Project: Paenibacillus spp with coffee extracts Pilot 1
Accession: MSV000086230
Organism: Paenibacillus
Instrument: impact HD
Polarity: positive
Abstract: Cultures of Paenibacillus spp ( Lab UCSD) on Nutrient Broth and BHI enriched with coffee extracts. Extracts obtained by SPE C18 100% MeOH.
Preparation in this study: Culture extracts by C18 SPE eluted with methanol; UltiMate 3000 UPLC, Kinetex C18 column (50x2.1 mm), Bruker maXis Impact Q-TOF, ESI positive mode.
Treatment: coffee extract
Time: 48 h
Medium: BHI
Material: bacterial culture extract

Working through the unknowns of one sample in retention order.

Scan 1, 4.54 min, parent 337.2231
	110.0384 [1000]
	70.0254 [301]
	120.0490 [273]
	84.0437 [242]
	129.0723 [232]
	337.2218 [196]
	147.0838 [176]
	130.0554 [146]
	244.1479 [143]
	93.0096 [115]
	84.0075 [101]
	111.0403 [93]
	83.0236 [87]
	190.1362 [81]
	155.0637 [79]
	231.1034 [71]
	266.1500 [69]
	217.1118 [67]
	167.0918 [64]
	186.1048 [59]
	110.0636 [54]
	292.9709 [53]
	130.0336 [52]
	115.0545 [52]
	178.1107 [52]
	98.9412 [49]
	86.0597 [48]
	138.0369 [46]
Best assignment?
Small ions: 115.0545 C9H7+, 84.0437 C4H6NO+, 84.0075 C3H2NO2+, 83.0236 C3H3N2O+. Possible markers: 84.0437 (glutamate or glutamine fragment).

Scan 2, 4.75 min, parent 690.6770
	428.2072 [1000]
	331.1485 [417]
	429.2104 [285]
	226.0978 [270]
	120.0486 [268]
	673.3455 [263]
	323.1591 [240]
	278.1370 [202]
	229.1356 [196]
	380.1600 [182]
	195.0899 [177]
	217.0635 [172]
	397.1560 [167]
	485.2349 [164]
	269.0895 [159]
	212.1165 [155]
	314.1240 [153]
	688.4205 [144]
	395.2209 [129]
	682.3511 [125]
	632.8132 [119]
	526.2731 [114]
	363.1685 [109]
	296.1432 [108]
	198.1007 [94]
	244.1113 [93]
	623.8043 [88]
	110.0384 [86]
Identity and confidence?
No confident match or formula.

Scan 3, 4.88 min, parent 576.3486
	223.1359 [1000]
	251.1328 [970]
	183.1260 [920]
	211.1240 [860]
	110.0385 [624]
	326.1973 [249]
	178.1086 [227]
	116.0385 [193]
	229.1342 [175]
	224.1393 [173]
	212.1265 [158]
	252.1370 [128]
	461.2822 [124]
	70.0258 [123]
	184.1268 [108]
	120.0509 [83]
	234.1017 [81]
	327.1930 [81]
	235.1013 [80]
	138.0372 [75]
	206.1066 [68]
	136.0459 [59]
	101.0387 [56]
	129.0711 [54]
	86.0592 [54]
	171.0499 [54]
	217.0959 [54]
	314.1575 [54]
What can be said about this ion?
Small ions: 101.0387 C8H5+, 86.0592 C4H8NO+.

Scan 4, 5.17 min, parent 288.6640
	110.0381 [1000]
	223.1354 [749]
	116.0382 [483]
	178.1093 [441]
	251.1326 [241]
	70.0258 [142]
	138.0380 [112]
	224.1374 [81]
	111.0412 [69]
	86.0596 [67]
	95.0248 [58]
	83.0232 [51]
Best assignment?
Small ions: 86.0596 C4H8NO+, 83.0232 C3H3N2O+.

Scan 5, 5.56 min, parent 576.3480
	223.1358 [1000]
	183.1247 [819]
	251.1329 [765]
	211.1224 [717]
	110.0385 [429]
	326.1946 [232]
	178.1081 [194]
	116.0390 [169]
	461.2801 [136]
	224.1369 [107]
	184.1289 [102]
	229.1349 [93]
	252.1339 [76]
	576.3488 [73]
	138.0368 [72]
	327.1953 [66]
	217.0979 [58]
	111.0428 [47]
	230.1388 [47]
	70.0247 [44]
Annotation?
Candidate ion formulas, none certain: C31H50N3O5S+ 0.15.

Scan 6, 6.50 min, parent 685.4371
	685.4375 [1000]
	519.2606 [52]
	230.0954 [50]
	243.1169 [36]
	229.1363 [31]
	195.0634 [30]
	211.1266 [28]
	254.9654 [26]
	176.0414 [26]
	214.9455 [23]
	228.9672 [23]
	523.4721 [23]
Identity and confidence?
Best ion formula, uncertain: C42H63NaO4P+. This ion alone may not settle the call.

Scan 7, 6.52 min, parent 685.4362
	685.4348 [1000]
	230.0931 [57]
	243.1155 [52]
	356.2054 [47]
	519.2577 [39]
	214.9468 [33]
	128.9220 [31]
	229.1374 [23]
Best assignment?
Best ion formula, uncertain: C42H63NaO4P+. This ion alone may not settle the call.

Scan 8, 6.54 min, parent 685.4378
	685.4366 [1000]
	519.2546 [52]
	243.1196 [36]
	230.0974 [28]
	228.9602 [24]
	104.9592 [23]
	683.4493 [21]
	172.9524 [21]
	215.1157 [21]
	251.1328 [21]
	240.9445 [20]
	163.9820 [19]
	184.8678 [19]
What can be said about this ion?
Best ion formula, uncertain: C42H63NaO4P+. This ion alone may not settle the call.

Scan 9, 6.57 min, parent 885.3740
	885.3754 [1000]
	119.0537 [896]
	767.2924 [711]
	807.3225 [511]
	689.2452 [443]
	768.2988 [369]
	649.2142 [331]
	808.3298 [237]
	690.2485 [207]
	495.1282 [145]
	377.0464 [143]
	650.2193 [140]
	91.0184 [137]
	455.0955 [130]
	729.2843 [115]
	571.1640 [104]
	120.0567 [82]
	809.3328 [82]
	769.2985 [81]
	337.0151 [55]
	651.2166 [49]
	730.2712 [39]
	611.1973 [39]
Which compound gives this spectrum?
Best ion formula, uncertain: C42H61O20+. This ion alone may not settle the call.

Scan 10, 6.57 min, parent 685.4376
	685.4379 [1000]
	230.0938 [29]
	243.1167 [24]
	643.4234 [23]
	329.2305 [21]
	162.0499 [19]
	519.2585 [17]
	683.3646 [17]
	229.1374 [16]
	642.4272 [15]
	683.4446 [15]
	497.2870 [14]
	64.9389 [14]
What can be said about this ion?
Best ion formula, uncertain: C42H63NaO4P+. This ion alone may not settle the call.

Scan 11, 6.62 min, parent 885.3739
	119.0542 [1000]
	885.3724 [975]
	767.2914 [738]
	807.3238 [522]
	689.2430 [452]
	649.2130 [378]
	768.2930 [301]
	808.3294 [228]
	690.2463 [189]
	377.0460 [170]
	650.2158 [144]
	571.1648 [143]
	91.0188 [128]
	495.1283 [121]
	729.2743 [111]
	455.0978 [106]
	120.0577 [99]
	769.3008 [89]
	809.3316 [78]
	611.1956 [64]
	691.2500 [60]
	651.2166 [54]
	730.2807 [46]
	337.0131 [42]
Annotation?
Best ion formula, uncertain: C42H61O20+. This ion alone may not settle the call.

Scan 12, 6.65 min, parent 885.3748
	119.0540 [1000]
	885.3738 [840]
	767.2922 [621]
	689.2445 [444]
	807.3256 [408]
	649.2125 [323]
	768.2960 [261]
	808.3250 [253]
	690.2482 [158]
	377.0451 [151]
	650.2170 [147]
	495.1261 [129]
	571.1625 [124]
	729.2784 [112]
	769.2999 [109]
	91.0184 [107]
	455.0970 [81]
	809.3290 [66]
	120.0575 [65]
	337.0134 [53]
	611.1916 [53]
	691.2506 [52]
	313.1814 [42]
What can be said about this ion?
Best ion formula, uncertain: C42H61O20+. This ion alone may not settle the call.

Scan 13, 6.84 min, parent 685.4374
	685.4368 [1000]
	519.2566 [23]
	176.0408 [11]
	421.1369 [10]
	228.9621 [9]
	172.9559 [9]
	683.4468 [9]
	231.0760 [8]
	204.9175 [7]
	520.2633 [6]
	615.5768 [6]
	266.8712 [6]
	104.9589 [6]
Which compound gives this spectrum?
Best ion formula, uncertain: C42H63NaO4P+. This ion alone may not settle the call.

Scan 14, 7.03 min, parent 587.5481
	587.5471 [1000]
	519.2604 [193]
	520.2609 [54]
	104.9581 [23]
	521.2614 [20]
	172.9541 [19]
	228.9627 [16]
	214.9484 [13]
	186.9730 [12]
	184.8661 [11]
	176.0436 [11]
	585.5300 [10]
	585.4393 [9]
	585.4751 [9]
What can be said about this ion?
Reads as inorganic or metal-containing ion. A better scan would help confirm this.

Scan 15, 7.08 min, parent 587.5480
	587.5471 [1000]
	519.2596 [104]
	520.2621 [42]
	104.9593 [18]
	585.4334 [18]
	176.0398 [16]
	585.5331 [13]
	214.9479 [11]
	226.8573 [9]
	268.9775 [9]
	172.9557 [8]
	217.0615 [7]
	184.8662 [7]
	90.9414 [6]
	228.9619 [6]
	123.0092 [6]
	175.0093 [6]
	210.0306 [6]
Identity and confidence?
Reads as inorganic or metal-containing ion. A better scan would help confirm this.

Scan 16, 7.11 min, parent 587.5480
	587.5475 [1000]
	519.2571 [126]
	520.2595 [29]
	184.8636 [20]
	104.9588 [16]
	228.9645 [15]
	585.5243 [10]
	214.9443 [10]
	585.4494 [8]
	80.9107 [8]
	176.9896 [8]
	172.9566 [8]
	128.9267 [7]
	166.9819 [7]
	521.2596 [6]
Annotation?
Reads as inorganic or metal-containing ion. A better scan would help confirm this.

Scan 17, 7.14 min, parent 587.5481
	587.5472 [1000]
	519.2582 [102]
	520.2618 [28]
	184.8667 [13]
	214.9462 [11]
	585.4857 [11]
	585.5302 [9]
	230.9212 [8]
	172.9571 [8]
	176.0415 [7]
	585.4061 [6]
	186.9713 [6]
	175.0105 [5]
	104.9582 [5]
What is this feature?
Reads as inorganic or metal-containing ion. A better scan would help confirm this.

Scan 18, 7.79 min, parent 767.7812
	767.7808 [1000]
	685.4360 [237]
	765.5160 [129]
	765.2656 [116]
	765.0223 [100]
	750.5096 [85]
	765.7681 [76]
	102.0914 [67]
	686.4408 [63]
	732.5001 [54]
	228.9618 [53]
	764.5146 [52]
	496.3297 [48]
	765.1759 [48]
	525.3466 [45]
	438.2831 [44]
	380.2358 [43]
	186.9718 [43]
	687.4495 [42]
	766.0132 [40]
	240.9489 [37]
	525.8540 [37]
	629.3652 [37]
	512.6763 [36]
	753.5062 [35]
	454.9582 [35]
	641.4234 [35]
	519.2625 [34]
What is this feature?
Small ions: 102.0914 C5H12NO+.

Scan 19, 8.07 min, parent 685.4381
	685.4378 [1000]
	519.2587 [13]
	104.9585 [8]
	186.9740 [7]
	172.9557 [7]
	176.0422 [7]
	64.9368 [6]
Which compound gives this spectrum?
Best ion formula, uncertain: C42H63NaO4P+. This ion alone may not settle the call.
